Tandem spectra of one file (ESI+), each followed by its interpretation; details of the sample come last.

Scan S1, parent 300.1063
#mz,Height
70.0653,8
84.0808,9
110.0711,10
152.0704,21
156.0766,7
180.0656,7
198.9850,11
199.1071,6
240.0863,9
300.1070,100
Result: Best ion formula, uncertain: C11H19NNaO7+. This ion alone may not settle the call. Retention time: 0.3 min.
Annotated peaks: 300.1070 = precursor; 240.0863 = C11H14NO5+; 198.9850 = C5H4NaO7+; 180.0656 = C9H10NO3+; 152.0704 = C8H10NO2+; 84.0808 = C5H10N+; 70.0653 = C4H8N+

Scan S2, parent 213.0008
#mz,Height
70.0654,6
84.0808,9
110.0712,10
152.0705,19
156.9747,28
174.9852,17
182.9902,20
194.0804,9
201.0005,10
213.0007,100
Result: Mass differences fit CH2O to 182.9902. No formula scored well. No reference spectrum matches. Retention time: 0.3 min.

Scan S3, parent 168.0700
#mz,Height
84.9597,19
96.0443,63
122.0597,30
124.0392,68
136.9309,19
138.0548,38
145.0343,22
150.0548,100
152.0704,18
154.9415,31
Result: No formula scored well. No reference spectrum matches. Retention time: 0.3 min.

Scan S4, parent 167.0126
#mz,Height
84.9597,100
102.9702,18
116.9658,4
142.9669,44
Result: Reads as inorganic or metal-containing ion. Retention time: 0.1 min.

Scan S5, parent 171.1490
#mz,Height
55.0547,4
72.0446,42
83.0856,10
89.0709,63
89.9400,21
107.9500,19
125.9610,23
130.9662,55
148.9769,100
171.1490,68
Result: Best ion formula, uncertain: C9H19N2O+. Much of the strong signal is not assigned to this ion. Retention time: 0.2 min.

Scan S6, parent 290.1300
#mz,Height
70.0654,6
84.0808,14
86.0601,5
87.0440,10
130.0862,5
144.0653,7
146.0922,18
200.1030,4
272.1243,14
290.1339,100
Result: Low-mass fragments fit 87.0440 C4H7O2+, 86.0601 C4H8NO+, 84.0808 C5H10N+, 70.0654 C4H8N+. Often a marker: 84.0808 (lysine or pipecolate immonium), 70.0654 (proline immonium); isomers are possible. No formula scored well. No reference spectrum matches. Retention time: 0.3 min.

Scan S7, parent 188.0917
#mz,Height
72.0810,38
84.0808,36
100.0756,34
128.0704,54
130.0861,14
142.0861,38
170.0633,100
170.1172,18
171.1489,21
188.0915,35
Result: Ion C8H14NO4+, likely [M+H]+ of C8H13NO4; structure open. Retention time: 0.3 min.
Annotated peaks: 188.0915 = precursor; 142.0861 = C7H12NO2+; 130.0861 = C6H12NO2+; 128.0704 = C6H10NO2+; 100.0756 = C5H10NO+; 84.0808 = C5H10N+; 72.0810 = C4H10N+

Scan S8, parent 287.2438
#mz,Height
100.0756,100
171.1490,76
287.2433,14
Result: [M+H]+ of C14H30N4O2, probably N1,N12-Diacetylspermine, CC(=O)NCCCNCCCCNCCCNC(C)=O. Retention time: 0.3 min.
Annotated peaks: 287.2433 = precursor; 171.1490 = C9H19N2O+; 100.0756 = C5H10NO+
Ranked candidates for C14H30N4O2 [M+H]+: N1,N12-Diacetylspermine, CC(=O)NCCCNCCCCNCCCNC(C)=O: 73%; something else: 27%

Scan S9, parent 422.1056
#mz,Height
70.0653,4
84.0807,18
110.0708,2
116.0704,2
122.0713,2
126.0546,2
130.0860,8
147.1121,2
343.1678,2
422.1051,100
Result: Low-mass fragments fit 147.1121 C6H15N2O2+, 130.0860 C6H12NO2+, 122.0713 C6H8N3+, 116.0704 C5H10NO2+, 110.0708 C5H8N3+, 84.0807 C5H10N+, 70.0653 C4H8N+. Often a marker: 84.0807 (lysine or pipecolate immonium), 70.0653 (proline immonium); isomers are possible. No formula scored well. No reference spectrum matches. Retention time: 0.3 min.

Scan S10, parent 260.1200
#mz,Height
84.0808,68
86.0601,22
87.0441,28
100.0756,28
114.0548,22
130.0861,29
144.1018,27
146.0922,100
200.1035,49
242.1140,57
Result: Low-mass fragments fit 146.0922 C5H12N3O2+, 130.0861 C6H12NO2+, 100.0756 C5H10NO+, 87.0441 C4H7O2+, 86.0601 C4H8NO+. No formula scored well. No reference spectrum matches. Retention time: 0.3 min.

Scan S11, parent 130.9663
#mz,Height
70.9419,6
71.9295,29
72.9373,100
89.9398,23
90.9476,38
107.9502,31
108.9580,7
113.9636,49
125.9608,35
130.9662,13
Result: Reads as inorganic or metal-containing ion. Retention time: 0.1 min.

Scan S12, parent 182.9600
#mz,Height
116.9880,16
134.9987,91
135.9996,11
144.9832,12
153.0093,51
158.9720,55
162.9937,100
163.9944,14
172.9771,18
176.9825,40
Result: No formula scored well. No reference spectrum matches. Retention time: 0.2 min.

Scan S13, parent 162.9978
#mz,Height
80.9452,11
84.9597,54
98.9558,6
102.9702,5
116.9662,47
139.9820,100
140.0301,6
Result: Reads as inorganic or metal-containing ion. A better scan would help confirm this. Retention time: 0.1 min.

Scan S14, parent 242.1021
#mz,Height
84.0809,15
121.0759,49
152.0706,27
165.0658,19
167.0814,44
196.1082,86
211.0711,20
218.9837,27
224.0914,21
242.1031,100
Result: Ion formula C11H16NO5+; adduct and structure open. A better scan would help confirm this. Retention time: 0.3 min.

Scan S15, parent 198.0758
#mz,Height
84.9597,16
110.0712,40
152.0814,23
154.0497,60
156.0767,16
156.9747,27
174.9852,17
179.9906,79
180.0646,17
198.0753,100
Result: Ion formula C9H12NO4+; adduct and structure open. A better scan would help confirm this. Retention time: 0.3 min.

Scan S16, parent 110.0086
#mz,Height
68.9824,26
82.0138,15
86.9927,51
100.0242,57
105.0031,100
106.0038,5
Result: Likely magnesium adduct ion: MgC3H4NO2+. Retention time: 0.2 min.

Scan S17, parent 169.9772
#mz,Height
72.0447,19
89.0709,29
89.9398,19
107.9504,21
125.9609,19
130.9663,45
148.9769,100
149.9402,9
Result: Reads as inorganic or metal-containing ion. Retention time: 0.1 min.

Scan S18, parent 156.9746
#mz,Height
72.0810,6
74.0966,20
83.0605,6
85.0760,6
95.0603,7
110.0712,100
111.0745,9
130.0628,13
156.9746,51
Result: No formula scored well. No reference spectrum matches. Retention time: 0.2 min.

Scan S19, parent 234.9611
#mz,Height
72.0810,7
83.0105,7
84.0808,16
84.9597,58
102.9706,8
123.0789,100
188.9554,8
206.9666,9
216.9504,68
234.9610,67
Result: Reads as inorganic or metal-containing ion. A better scan would help confirm this. Retention time: 0.2 min.

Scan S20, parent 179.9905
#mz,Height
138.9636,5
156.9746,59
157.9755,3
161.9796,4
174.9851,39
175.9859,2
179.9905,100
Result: Reads as inorganic or metal-containing ion. Retention time: 0.2 min.

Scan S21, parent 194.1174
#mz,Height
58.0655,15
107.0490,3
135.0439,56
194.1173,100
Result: [M]+ of C11H16NO2; a weak lead is (4-carboxyphenyl)methyl-trimethylazanium, C[N+](C)(C)Cc1ccc(C(=O)O)cc1 or something close to it. Retention time: 0.1 min.
Annotated peaks: 194.1173 = precursor; 135.0439 = C8H7O2+; 107.0490 = C7H7O+; 58.0655 = C3H8N+
Ranked candidates for C11H16NO2 [M]+: (4-carboxyphenyl)methyl-trimethylazanium, C[N+](C)(C)Cc1ccc(C(=O)O)cc1: 35%; (3-carboxyphenyl)methyl-trimethylazanium, C[N+](C)(C)Cc1cccc(C(=O)O)c1: 6%; something else: 59%

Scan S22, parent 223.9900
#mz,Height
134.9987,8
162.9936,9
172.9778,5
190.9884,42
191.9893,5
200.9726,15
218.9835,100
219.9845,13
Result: Reads as metal adduct ion. Retention time: 0.2 min.

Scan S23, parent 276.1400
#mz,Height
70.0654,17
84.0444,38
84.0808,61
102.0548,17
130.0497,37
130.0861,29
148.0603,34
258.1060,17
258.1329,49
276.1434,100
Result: Low-mass fragments fit 84.0808 C5H10N+, 84.0444 C4H6NO+, 70.0654 C4H8N+. Often a marker: 84.0808 (lysine or pipecolate immonium), 84.0444 (glutamate or glutamine fragment), 70.0654 (proline immonium); isomers are possible. No formula scored well. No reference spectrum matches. Retention time: 0.3 min.

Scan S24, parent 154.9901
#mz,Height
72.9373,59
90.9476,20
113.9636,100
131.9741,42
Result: Reads as inorganic or metal-containing ion. Retention time: 0.0 min.

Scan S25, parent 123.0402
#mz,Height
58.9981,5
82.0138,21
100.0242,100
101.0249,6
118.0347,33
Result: Likely magnesium adduct ion: MgC4H7N2O+. Retention time: 0.2 min.

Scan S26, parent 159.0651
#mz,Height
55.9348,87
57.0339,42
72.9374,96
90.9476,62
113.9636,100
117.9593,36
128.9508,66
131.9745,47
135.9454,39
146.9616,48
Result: Reads as inorganic or metal-containing ion. A better scan would help confirm this. Retention time: 0.0 min.

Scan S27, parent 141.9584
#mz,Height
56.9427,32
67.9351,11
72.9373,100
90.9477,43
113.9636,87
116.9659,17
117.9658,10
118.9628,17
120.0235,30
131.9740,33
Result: Reads as inorganic or metal-containing ion. Retention time: 0.0 min.

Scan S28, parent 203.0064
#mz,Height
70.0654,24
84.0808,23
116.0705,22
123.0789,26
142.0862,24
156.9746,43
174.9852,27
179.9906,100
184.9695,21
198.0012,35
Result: No formula scored well. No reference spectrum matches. Retention time: 0.3 min.

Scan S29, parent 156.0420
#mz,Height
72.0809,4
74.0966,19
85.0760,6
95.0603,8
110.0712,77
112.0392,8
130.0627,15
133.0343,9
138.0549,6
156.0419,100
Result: Reads as inorganic or metal-containing ion. A better scan would help confirm this. Retention time: 0.3 min.

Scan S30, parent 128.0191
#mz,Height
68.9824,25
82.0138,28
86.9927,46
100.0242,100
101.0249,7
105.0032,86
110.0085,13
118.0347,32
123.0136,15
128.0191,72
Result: Likely magnesium adduct ion: MgC3H6NO3+. Retention time: 0.2 min.

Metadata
Sample origin: Mus musculus
Acquired on: Q Exactive
Study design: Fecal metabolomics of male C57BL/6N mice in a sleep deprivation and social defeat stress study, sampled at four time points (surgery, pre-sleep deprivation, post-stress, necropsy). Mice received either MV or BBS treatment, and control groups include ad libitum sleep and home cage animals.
Run details: time: surgery; latitude and longitude as deposited: 42.06 N, 87.67 W; strain: C57BL/6N; extract: methanol-water (1:1); treatment: BBS (control); sleep: ad libitum; method: C18 reverse phase, positive mode, Q Exactive; material: stool
Title: ONR Primary - Stool
